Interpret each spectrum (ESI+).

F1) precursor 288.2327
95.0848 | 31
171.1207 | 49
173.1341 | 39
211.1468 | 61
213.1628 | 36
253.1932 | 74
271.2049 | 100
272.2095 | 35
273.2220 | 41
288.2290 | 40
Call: Tentative composition C19H30NO+. It comes off at 4.1 min.

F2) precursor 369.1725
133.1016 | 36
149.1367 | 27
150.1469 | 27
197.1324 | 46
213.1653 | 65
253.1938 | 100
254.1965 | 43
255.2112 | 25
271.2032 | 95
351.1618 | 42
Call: Likely formula C19H28O5S ([M+H]+, ion C19H29O5S+). Much of the strong signal is not assigned to this ion. It comes off at 4.1 min.

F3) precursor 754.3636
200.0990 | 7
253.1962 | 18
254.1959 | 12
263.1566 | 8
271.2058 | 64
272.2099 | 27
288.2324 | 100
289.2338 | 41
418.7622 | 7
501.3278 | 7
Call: Tentative composition C38H60NO10S2+. Another ion of the same compound would help confirm this. (p = 0.85). It comes off at 4.2 min.
Peak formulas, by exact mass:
- 288.2324: C19H30NO+
- 271.2058: C19H27O+

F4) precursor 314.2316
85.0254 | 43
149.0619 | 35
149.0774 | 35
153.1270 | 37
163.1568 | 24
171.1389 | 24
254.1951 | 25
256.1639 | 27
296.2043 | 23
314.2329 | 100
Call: Tentative composition C17H32NO4+. A better scan would help confirm this. Much of the strong signal is not assigned to this ion. It comes off at 4.2 min.

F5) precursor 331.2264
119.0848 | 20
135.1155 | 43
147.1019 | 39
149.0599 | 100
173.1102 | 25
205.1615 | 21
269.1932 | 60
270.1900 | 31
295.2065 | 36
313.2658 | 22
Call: Tentative composition C21H31O3+. Much of the strong signal is not assigned to this ion. It comes off at 4.3 min.

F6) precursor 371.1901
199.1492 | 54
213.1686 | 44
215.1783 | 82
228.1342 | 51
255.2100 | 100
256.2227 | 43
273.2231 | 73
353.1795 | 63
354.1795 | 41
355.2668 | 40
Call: Tentative composition C19H31O5S+. It comes off at 4.3 min.

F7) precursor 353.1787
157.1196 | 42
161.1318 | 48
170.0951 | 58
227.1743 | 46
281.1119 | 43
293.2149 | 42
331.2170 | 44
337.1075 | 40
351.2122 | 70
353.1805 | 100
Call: Tentative composition C19H29O4S+. Another ion of the same compound would help confirm this. Much of the strong signal is not assigned to this ion. It comes off at 4.4 min.

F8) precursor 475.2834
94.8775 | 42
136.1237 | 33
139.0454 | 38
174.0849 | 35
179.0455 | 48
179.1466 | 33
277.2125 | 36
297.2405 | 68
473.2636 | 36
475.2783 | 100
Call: Likely formula C23H42N2O6S ([M+H]+, ion C23H43N2O6S+). Class: Carboxylic acids and derivatives. A better scan would help confirm this. (p = 0.74). It comes off at 4.4 min.
Peak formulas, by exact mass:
- 475.2783: precursor
- 297.2405: C18H33O3+
- 277.2125: C13H29N2O4+
- 179.0455: C8H7N2O3+

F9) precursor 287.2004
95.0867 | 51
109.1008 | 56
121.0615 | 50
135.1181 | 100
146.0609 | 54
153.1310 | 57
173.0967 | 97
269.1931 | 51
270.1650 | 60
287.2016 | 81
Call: Likely formula C19H26O2 ([M+H]+, ion C19H27O2+). Much of the strong signal is not assigned to this ion. It comes off at 4.4 min.

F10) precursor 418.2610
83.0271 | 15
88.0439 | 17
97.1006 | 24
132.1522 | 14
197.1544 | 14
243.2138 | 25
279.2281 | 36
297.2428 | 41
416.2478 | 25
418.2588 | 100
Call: Tentative composition C21H40NO5S+. A better scan would help confirm this. It comes off at 4.5 min.

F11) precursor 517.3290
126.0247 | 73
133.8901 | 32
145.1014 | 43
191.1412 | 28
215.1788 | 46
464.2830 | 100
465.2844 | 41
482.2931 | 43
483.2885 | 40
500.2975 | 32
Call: Tentatively Taurochenodeoxycholic acid, CC(CCC(=O)NCCS(=O)(=O)O)C1CCC2C3C(O)CC4CC(O)CCC4(C)C3CCC12C or a related isomer (C26H45NO6S, [M+NH4]+). (p = 0.52). It comes off at 4.5 min.
Peak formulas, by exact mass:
- 483.2885: C25H43N2O5S+ loss of CH6O
- 482.2931: C26H44NO5S+ loss of H2O + NH3
- 464.2830: C26H42NO4S+ loss of 2 H2O + NH3
- 215.1788: C16H23+
- 191.1412: C13H19O+
- 145.1014: C11H13+

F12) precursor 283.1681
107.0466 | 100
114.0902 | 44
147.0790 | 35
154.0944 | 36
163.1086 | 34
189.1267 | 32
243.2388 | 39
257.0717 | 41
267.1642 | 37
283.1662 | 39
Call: Tentative composition C19H23O2+. A better scan would help confirm this. Much of the strong signal is not assigned to this ion. It comes off at 4.5 min.

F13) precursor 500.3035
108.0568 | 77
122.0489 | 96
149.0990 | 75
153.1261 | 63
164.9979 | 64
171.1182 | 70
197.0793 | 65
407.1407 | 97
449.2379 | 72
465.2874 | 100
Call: Tentative composition C26H46NO6S+. A better scan would help confirm this. It comes off at 4.5 min.

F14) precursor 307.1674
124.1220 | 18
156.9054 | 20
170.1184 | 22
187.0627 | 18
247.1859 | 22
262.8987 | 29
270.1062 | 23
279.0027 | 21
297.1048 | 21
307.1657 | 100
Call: Ion formula C19H24NaO2+; adduct and structure open. Another ion of the same compound would help confirm this. Much of the strong signal is not assigned to this ion. It comes off at 4.6 min.

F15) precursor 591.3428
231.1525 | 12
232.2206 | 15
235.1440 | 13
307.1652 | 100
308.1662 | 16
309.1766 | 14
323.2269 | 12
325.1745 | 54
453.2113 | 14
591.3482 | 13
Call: Tentative composition C38H48NaO4+. A better scan would help confirm this. (p = 0.81). It comes off at 4.6 min.
Peak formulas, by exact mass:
- 591.3482: precursor
- 325.1745: C19H26NaO3+
- 307.1652: C19H24NaO2+

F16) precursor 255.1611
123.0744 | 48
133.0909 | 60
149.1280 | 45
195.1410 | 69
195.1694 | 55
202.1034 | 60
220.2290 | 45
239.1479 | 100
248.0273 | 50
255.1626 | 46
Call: Tentative composition C14H23O4+. A better scan would help confirm this. Much of the strong signal is not assigned to this ion. It comes off at 4.6 min.

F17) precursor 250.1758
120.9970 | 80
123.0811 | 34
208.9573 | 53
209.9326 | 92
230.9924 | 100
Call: Tentative composition C13H25NNaO2+. Another ion of the same compound would help confirm this. It comes off at 4.6 min.

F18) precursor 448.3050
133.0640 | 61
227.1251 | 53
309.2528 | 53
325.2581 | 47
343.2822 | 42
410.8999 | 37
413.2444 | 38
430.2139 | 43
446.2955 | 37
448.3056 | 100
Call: Tentative composition C26H42NO5+. A better scan would help confirm this. It comes off at 4.7 min.

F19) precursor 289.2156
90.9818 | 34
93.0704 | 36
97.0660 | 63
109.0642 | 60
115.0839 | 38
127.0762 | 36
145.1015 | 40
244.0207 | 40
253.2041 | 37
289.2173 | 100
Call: Likely formula C19H28O2 ([M+H]+, ion C19H29O2+). Much of the strong signal is not assigned to this ion. It comes off at 4.7 min.

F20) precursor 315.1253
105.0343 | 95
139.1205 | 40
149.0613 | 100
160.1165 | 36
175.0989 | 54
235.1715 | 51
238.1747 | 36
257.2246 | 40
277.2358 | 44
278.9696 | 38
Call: Tentative composition C18H19O5+. Much of the strong signal is not assigned to this ion. It comes off at 4.8 min.

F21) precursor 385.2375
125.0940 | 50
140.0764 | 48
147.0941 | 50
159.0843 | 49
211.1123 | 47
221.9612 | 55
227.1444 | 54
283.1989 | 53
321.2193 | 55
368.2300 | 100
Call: Tentative composition C24H33O4+. Much of the strong signal is not assigned to this ion. It comes off at 4.8 min.

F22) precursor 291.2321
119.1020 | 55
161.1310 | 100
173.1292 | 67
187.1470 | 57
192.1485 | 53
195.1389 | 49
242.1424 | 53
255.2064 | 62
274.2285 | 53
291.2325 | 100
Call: Tentative composition C19H31O2+. Much of the strong signal is not assigned to this ion. It comes off at 4.8 min.

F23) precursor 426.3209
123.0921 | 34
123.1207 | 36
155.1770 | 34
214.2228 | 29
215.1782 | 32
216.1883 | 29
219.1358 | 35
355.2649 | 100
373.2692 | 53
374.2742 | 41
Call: Tentatively cholic acid, CC(CCC(=O)O)C1CCC2C3C(O)CC4CC(O)CCC4(C)C3CC(O)C12C or a related isomer (C24H40O5, [M+NH4]+). Much of the strong signal is not assigned to this ion. It comes off at 4.8 min.

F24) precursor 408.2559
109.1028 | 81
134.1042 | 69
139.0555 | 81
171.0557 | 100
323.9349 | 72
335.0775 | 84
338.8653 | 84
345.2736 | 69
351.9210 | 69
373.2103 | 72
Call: No confident formula. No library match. It comes off at 4.8 min.

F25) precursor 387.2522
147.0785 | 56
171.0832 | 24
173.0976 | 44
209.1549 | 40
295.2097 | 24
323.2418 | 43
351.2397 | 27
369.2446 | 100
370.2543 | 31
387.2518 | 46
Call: Tentative composition C24H35O4+. Much of the strong signal is not assigned to this ion. It comes off at 4.9 min.

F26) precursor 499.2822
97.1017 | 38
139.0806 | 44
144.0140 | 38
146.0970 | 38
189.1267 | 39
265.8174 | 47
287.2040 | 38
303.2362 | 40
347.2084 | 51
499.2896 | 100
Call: Small ions: 146.0970 C10H12N+, 97.1017 C7H13+. No confident formula. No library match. It comes off at 4.9 min.

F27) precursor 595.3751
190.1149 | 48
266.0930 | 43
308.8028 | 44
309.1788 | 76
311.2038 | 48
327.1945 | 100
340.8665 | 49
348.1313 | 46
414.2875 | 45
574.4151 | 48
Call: Tentative composition C38H52NaO4+. Another ion of the same compound would help confirm this. Much of the strong signal is not assigned to this ion. It comes off at 4.9 min.

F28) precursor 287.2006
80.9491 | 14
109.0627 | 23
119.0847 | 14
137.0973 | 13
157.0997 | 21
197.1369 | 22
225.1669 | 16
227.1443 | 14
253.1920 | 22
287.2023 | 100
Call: Tentative composition C19H27O2+. Much of the strong signal is not assigned to this ion. It comes off at 4.9 min.

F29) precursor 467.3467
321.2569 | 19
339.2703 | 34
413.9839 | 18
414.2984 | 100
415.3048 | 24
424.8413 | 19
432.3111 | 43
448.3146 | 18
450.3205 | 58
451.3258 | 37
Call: Likely Glycoursodeoxycholic acid, CC(CCC(=O)NCC(=O)O)C1CCC2C3C(O)CC4CC(O)CCC4(C)C3CCC12C or a close isomer (C26H43NO5, [M+NH4]+). Class: Steroids and steroid derivatives. (p = 0.87). It comes off at 5.0 min.
Ranked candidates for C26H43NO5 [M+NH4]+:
- glycodeoxycholic acid, CC(CCC(=O)NCC(=O)O)C1CCC2C3CCC4CC(O)CCC4(C)C3CC(O)C12C: 0.30
- Glycohyodeoxycholic acid, CC(CCC(=O)NCC(=O)O)C1CCC2C3CC(O)C4CC(O)CCC4(C)C3CCC12C: 0.07
- Glycoursodeoxycholic acid, CC(CCC(=O)NCC(=O)O)C1CCC2C3C(O)CC4CC(O)CCC4(C)C3CCC12C: 0.03
- something else: 0.60
Peak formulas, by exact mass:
- 450.3205: C26H44NO5+ loss of NH3
- 432.3111: C26H42NO4+ loss of H2O + NH3
- 414.2984: C26H40NO3+ loss of 2 H2O + NH3
- 339.2703: C24H35O+
- 321.2569: C24H33+

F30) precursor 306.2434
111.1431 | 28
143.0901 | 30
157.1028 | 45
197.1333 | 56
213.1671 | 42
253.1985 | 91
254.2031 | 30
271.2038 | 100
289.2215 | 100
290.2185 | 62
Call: Ion formula C19H32NO2+; adduct and structure open. Much of the strong signal is not assigned to this ion. It comes off at 5.1 min.

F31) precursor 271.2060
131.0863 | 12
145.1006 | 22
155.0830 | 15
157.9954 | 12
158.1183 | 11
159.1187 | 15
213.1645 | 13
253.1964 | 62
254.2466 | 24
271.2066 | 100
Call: Ion formula C19H27O+; adduct and structure open. It comes off at 5.1 min.

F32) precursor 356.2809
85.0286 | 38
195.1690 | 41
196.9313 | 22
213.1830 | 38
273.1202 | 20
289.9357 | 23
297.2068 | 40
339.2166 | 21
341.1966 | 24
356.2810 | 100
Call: Ion formula C20H38NO4+; adduct and structure open. A better scan would help confirm this. Much of the strong signal is not assigned to this ion. It comes off at 5.2 min.

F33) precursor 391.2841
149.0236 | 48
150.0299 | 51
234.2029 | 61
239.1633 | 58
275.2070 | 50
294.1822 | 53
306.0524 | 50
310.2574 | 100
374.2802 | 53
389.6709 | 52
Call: Tentative composition C24H39O4+. Much of the strong signal is not assigned to this ion. It comes off at 5.3 min.

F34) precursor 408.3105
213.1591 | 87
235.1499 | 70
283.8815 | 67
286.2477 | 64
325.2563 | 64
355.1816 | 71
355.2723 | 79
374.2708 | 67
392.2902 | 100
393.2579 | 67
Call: Tentative composition C24H42NO4+. Much of the strong signal is not assigned to this ion. It comes off at 5.3 min.

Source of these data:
Organism: Homo sapiens
Acquired on: maXis
Study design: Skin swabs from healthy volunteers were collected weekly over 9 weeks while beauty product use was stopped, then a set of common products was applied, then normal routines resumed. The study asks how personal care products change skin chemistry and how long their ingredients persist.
Run details: time: week 9; material: skin swab, Armpit; treatment: personal products resumed; method: C18 positive ESI, maXis Q-TOF; clinical group: healthy
Project: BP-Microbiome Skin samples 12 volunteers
